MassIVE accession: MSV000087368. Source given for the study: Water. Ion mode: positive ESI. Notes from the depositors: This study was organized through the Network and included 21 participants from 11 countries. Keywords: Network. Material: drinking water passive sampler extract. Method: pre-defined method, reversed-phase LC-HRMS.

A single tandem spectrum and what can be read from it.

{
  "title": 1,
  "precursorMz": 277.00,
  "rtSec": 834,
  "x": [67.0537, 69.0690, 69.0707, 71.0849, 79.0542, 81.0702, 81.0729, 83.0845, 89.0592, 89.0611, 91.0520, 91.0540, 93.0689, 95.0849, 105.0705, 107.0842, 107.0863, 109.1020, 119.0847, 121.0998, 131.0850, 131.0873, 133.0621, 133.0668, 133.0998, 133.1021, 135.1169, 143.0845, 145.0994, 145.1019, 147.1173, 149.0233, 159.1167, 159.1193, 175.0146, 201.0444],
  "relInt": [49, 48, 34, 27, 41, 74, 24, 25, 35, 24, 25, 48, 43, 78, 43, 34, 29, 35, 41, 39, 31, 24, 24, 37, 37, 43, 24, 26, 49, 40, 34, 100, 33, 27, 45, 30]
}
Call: By mass alone: 91.0540 C7H7+, 79.0542 C6H7+. Commonly read as 91.0540 (benzyl or tropylium), though other structures fit.
